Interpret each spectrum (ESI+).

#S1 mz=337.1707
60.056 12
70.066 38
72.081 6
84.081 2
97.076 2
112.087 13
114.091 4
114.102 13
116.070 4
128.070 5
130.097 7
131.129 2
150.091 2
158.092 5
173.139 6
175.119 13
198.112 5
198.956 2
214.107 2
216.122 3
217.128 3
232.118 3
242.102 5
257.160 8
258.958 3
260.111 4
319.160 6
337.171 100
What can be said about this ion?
Ion C12H25N4O7+, likely [M+H]+ of C12H24N4O7; structure open. Class: Carboxylic acids and derivatives. Confidence 0.75.
Chance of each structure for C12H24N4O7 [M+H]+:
- 19% N2-Fructopyranosylarginine, N=C(N)NCCCC(NCC1(O)OCC(O)C(O)C1O)C(=O)O
- 15% NC(N)=NCCCC(NCC(=O)C(O)C(O)C(O)CO)C(=O)O
- 13% NC(N)=NCCCC(N)C(=O)OCC1OC(O)C(O)C(O)C1O
- 5% NC(N)=NCCCC(NC1(CO)OC(CO)C(O)C1O)C(=O)O
- 4% NC(N)=NCCCC(N)C(=O)OCC(=O)C(O)C(O)C(O)CO
- 44% something else
Annotated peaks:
- 70.066 = C4H8N+
- 72.081 = C4H10N+
- 84.081 = C5H10N+
- 97.076 = C5H9N2+
- 112.087 = C5H10N3+
- 114.102 = C5H12N3+
- 116.070 = C5H10NO2+
- 128.070 = C6H10NO2+
- 130.097 = C5H12N3O+
- 131.129 = C5H15N4+
- 150.091 = C9H12NO+
- 158.092 = C6H12N3O2+
- 173.139 = C7H17N4O+
- 175.119 = C6H15N4O2+
- 198.112 = C10H16NO3+
- 214.107 = C10H16NO4+
- 216.122 = C10H18NO4+
- 232.118 = C10H18NO5+
- 242.102 = C11H16NO5+ (loss of CH9N3O2)
- 257.160 = C11H21N4O3+ (loss of CH4O4)
- 260.111 = C9H16N4O5+•
- 337.171 = precursor

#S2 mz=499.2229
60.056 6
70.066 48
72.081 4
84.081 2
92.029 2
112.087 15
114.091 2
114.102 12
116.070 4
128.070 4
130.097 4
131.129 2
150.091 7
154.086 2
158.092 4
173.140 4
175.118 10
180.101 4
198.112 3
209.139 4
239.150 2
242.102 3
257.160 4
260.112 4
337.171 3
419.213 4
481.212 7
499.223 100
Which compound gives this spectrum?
Ion formula probably C18H35N4O12+. Confidence 0.53.
Chance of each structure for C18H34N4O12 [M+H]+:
- 17% NC(N)=NCCCC(NCC1(O)OCC(O)C(OC2OC(CO)C(O)C(O)C2O)C1O)C(=O)O
- 4% N2-Maltulosylarginine, N=C(N)NCCCC(NCC1(O)OCC(OC2OC(CO)C(O)C(O)C2O)C(O)C1O)C(=O)O
- 79% something else
Annotated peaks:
- 70.066 = C4H8N+
- 72.081 = C4H10N+
- 84.081 = C5H10N+
- 112.087 = C5H10N3+
- 114.102 = C5H12N3+
- 116.070 = C5H10NO2+
- 128.070 = C6H10NO2+
- 130.097 = C5H12N3O+
- 150.091 = C9H12NO+
- 154.086 = C8H12NO2+
- 158.092 = C6H12N3O2+
- 173.140 = C7H17N4O+
- 175.118 = C6H15N4O2+
- 180.101 = C10H14NO2+
- 198.112 = C10H16NO3+
- 239.150 = C11H19N4O2+
- 242.102 = C11H16NO5+
- 257.160 = C11H21N4O3+
- 260.112 = C11H18NO6+
- 337.171 = C12H25N4O7+
- 499.223 = precursor

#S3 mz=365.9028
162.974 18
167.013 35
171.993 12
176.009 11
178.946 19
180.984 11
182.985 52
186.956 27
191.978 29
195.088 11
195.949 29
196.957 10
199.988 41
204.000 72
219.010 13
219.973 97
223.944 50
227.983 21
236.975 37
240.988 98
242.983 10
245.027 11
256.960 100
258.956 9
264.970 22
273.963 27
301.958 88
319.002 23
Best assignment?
Reads as inorganic or metal-containing ion. Confidence 0.65.

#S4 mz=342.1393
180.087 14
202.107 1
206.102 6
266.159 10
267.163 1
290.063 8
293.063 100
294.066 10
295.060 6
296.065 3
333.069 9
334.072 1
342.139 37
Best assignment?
Ion formula C12H24NO10+; adduct and structure open. This scan alone may not settle the call. Much of the strong signal is not assigned to this ion.

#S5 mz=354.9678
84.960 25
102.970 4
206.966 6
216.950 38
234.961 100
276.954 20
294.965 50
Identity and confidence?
Reads as inorganic or metal-containing ion. Confidence 0.80.

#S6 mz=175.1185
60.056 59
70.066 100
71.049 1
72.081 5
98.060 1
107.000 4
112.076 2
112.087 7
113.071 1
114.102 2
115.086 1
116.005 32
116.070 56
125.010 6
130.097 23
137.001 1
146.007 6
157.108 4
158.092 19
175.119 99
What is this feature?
[M+H]+ of C6H14N4O2, probably Arginine, NC(N)=NCCCC(N)C(=O)O. Class: Carboxylic acids and derivatives. Confidence 0.89.
Chance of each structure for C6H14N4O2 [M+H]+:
- 89% Arginine, NC(N)=NCCCC(N)C(=O)O
- 11% something else
Annotated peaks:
- 70.066 = C4H8N+
- 72.081 = C4H10N+
- 112.087 = C5H10N3+ (loss of CH5NO2)
- 116.070 = C5H10NO2+ (*CCCC(N)C(=O)O)
- 130.097 = C5H12N3O+ (loss of CH3NO)
- 157.108 = C6H13N4O+ (loss of H2O)
- 158.092 = C6H12N3O2+ (loss of NH3)
- 175.119 = precursor
